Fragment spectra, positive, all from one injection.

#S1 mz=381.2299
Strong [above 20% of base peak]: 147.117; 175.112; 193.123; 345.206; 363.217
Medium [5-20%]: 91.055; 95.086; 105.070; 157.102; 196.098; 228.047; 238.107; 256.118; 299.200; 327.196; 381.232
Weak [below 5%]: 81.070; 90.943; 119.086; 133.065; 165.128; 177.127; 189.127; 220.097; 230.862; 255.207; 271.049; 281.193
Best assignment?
Likely formula C21H32O6 ([M+H]+, ion C21H33O6+). (p = 0.72). It comes off at 5.5 min.
Annotated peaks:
81.070 = C6H9+
91.055 = C7H7+
95.086 = C7H11+
105.070 = C8H9+
119.086 = C9H11+
147.117 = C11H15+
157.102 = C12H13+
165.128 = C11H17O+
175.112 = C12H15O+
189.127 = C13H17O+
193.123 = C12H17O2+
327.196 = C21H27O3+ (3 H2O lost)
345.206 = C21H29O4+ (2 H2O lost)
363.217 = C21H31O5+ (H2O lost)
381.232 = precursor

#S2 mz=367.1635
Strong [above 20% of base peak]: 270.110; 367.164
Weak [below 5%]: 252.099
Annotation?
Likely formula C19H24N2O4 ([M+Na]+, ion C19H24N2NaO4+). (p = 0.81). It comes off at 5.6 min.
Chance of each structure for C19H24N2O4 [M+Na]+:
O=C(O)C1CCCN1C(=O)C1CCCN1C(=O)CCc1ccccc1 (in silico) 0.12
not listed 0.88
Annotated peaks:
252.099 = C14H15NNaO2+
270.110 = C14H17NNaO3+ (C5H7NO lost)
367.164 = precursor

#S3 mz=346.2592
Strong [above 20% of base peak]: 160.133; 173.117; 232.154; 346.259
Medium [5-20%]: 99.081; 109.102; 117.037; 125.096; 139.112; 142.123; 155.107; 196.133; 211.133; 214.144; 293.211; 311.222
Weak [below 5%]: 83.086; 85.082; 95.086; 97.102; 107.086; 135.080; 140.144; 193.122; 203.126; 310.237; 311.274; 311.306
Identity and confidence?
Likely formula C18H35NO5 ([M+H]+, ion C18H36NO5+). (p = 0.87). It comes off at 5.7 min.
Annotated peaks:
83.086 = C6H11+
95.086 = C7H11+
97.102 = C7H13+
99.081 = C6H11O+
107.086 = C8H11+
109.102 = C8H13+
125.096 = C8H13O+
135.080 = C9H11O+
139.112 = C9H15O+
140.144 = C9H18N+
142.123 = C8H16NO+
155.107 = C9H15O2+
160.133 = C8H18NO2+
173.117 = C9H17O3+
214.144 = C11H20NO3+
232.154 = C11H22NO4+
293.211 = C18H29O3+ (2 H2O + NH3 lost)
310.237 = C18H32NO3+ (2 H2O lost)
311.222 = C18H31O4+ (H2O + NH3 lost)
346.259 = precursor

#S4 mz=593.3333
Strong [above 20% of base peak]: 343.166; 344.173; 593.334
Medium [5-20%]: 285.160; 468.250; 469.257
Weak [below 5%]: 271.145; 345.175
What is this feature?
Likely formula C33H44N4O6 ([M+H]+, ion C33H45N4O6+). (p = 0.74). It comes off at 5.7 min.
Chance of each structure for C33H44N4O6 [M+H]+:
CCC1=C(C)C(Cc2[nH]c(C=C3N=C(CC4NC(=O)C(C)C4CC)C(C)=C3CCC(=O)O)c(CCC(=O)O)c2C)NC1=O (in silico) 0.16
not listed 0.84
Annotated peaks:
285.160 = C17H21N2O2+
343.166 = C19H23N2O4+
344.173 = C19H24N2O4+•
468.250 = C26H34N3O5+
593.334 = precursor

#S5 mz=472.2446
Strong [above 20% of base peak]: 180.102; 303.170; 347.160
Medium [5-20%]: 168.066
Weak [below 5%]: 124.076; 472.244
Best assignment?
Formula candidates: C25H34N3O6+, score 0.58. If right, neutral C25H33N3O6, [M+H]+. Under C25H34N3O6+: fragment formulas: 347.160 C18H23N2O5+, 303.170 C17H23N2O3+, 180.102 C10H14NO2+, 168.066 C8H10NO3+, 124.076 C7H10NO+. It comes off at 5.8 min.

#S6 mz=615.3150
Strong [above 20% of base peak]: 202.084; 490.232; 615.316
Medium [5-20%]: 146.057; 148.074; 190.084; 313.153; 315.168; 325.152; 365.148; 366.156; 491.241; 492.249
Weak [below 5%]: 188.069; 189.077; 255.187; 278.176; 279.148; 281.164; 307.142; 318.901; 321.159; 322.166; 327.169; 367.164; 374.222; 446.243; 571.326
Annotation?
Tentatively Urobilinogen, CCC1=C(C)C(Cc2[nH]c(Cc3[nH]c(CC4NC(=O)C(C)=C4CC)c(C)c3CCC(=O)O)c(CCC(=O)O)c2C)NC1=O (C33H44N4O6, [M+Na]+). (p = 0.63). It comes off at 5.8 min.
Chance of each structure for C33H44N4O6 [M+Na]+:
Urobilinogen, CCC1=C(C)C(Cc2[nH]c(Cc3[nH]c(CC4NC(=O)C(C)=C4CC)c(C)c3CCC(=O)O)c(CCC(=O)O)c2C)NC1=O 0.63
CCC1=C(C)C(Cc2[nH]c(Cc3[nH]c(CC4NC(=O)C(CC)=C4C)c(C)c3CCC(=O)O)c(CCC(=O)O)c2C)NC1=O 0.04
not listed 0.33
Annotated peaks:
148.074 = C7H11NNaO+
188.069 = C9H11NNaO2+
189.077 = C9H9N4O+
190.084 = C9H13NNaO2+
202.084 = C10H13NNaO2+
255.187 = C17H23N2+
278.176 = C16H24NO3+
279.148 = C16H20N2NaO+
321.159 = C18H22N2NaO2+
322.166 = C17H24NO5+
374.222 = C22H29N3NaO+
490.232 = C26H33N3NaO5+
491.241 = C28H36NaO6+
571.326 = C32H44N4NaO4+ (CO2 lost)
615.316 = precursor

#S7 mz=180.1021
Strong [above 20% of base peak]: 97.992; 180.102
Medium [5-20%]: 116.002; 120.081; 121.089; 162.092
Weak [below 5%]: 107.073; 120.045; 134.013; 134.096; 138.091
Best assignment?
Ion formula probably C10H14NO2+. It comes off at 5.9 min.

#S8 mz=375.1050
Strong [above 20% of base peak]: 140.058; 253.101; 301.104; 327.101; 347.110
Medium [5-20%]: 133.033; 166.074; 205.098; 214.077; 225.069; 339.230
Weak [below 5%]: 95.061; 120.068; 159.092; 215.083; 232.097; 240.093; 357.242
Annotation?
Likely formula C15H22N2O5S2 ([M+H]+, ion C15H23N2O5S2+). (p = 0.80). It comes off at 6.0 min.
Annotated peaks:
133.033 = C5H9O2S+
140.058 = C6H8N2O2+•
159.092 = C10H11N2+
205.098 = C11H13N2O2+
225.069 = C10H13N2O2S+
232.097 = C13H14NO3+
253.101 = C12H17N2O2S+
301.104 = C13H21N2O2S2+ (C2H2O3 lost)
327.101 = C14H19N2O5S+ (CH4S lost)
347.110 = C14H23N2O4S2+ (CO lost)

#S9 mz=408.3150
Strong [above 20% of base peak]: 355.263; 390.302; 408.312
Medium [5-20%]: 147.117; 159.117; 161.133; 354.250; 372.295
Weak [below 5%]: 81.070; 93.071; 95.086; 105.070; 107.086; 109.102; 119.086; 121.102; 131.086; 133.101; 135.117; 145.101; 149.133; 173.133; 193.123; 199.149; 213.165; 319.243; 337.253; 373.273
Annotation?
Precursor loses 2 H2O to 372.295. Small ions: 173.133 C13H17+, 161.133 C12H17+, 159.117 C12H15+, 147.117 C11H15+, 145.101 C11H13+, 135.117 C10H15+, 133.101 C10H13+, 109.102 C8H13+, 107.086 C8H11+, 105.070 C8H9+, 95.086 C7H11+, 93.071 C7H9+, 81.070 C6H9+. It comes off at 6.1 min.

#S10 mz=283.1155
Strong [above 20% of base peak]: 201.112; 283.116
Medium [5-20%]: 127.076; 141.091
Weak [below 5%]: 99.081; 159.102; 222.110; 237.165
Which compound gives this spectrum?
Ion formula probably C12H20NaO6+. (p = 0.76). It comes off at 6.1 min.
Chance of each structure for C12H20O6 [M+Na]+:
COC1(C)CC(OC(C)=O)OC(C)C1OC(C)=O 0.10
2,2-bis(acetyloxymethyl)butyl acetate, CCC(COC(C)=O)(COC(C)=O)COC(C)=O 0.07
not listed 0.83
Annotated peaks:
127.076 = C7H11O2+
141.091 = C8H13O2+
159.102 = C8H15O3+
201.112 = C10H17O4+ (C2H3NaO2 lost)
283.116 = precursor

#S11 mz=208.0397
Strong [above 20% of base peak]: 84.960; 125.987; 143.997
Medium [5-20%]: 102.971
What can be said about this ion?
Reads as calcium adduct ion (CaC7H10N3O2+). (p = 0.80). It comes off at 6.1 min.

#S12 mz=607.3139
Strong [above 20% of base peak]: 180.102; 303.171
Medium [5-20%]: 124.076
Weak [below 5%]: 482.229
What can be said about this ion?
Likely formula C33H42N4O7 ([M+H]+, ion C33H43N4O7+). Class: Tetrapyrroles and derivatives. (p = 0.81). It comes off at 6.2 min.
Annotated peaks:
124.076 = C7H10NO+
180.102 = C10H14NO2+
303.171 = C17H23N2O3+
482.229 = C26H32N3O6+

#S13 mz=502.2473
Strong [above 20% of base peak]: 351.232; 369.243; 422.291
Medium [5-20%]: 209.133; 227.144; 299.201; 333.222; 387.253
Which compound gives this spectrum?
Composition C24H40NO8S+; not identified further. It comes off at 6.3 min.

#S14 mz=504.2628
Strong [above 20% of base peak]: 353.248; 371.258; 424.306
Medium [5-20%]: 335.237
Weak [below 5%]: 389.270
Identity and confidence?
Ion formula probably C24H42NO8S+. It comes off at 6.4 min.

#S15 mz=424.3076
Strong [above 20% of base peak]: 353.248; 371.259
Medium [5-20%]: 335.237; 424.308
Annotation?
[M+NH4]+ of C24H38O5; probably 3-Dehydrocholic acid, CC(CCC(=O)O)C1CCC2C3C(O)CC4CC(=O)CCC4(C)C3CC(O)C12C or a near isomer. (p = 0.81). It comes off at 6.4 min.
Chance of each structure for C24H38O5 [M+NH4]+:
3-Dehydrocholic acid, CC(CCC(=O)O)C1CCC2C3C(O)CC4CC(=O)CCC4(C)C3CC(O)C12C 0.26
6alpha,7alpha-Dihydroxy-3-oxo-5beta-cholan-24-oic Acid, CC(CCC(=O)O)C1CCC2C3C(O)C(O)C4CC(=O)CCC4(C)C3CCC12C 0.06
6beta,12alpha-Dihydroxy-3-oxo-5beta-cholan-24-oic Acid, CC(CCC(=O)O)C1CCC2C3CC(O)C4CC(=O)CCC4(C)C3CC(O)C12C 0.05
CC(CCC(=O)O)C1CCC2C3CCC4CC(O)CC(=O)C4(C)C3CC(O)C12C 0.05
not listed 0.58
Annotated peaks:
335.237 = C24H31O+ (H11NO4 lost)
353.248 = C24H33O2+ (H9NO3 lost)
371.259 = C24H35O3+ (2 H2O + NH3 lost)
424.308 = precursor

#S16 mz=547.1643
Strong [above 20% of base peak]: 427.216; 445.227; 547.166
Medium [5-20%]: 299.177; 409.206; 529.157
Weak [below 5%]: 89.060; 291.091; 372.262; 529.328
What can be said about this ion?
Precursor loses H2O to 529.157. Small ions: 89.060 C4H9O2+. It comes off at 6.4 min.

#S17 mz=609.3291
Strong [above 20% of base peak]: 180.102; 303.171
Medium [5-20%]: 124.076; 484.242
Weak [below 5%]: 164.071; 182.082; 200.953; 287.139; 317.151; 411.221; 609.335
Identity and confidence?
Likely formula C33H44N4O7 ([M+H]+, ion C33H45N4O7+). (p = 0.86). It comes off at 6.4 min.
Chance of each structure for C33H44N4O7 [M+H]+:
CCC1=C(C)C(Cc2[nH]c(Cc3[nH]c(CC4NC(=O)C(C)=C4CCO)c(C)c3CCC(=O)O)c(CCC(=O)O)c2C)NC1=O 0.30
CC=C1C(=O)NC(Cc2[nH]c(Cc3[nH]c(=CC4NC(=O)C(C)C4CC)c(=CO)c3CCC(=O)O)c(CCC(=O)O)c2C)C1C 0.04
CCC1C(=O)NC(Cc2[nH]c(Cc3[nH]c(C=C4NC(=O)C(C)C4CC)c(C)c3CCC(=O)O)c(CCC(=O)O)c2C)C1=CO 0.04
not listed 0.62
Annotated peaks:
124.076 = C7H10NO+
180.102 = C10H14NO2+
287.139 = C16H19N2O3+
303.171 = C17H23N2O3+
609.335 = precursor

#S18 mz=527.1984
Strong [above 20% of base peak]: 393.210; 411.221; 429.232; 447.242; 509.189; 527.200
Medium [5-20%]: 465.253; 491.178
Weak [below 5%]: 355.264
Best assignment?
Precursor loses H2O to 509.189, 2 H2O to 491.178, SO3 to 447.242. Formula candidates: C31H31N2O4S+, score 0.12; C25H36ClN2O6S+, score 0.11. It comes off at 6.5 min.

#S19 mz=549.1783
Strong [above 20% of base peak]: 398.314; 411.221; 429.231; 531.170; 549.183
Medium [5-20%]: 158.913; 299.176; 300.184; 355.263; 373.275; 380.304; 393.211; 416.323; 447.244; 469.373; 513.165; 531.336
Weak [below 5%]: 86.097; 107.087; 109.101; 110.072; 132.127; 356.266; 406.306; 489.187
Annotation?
Precursor loses H2O to 531.170. Small ions: 109.101 C8H13+, 107.087 C8H11+, 86.097 C5H12N+. It comes off at 6.5 min.

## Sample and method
Species: Mus musculus
MS platform: Q Exactive
This injection: health: healthy; extract: methanol-water (4:1); material: feces; method: C18 reverse phase, positive ESI, Q Exactive
Data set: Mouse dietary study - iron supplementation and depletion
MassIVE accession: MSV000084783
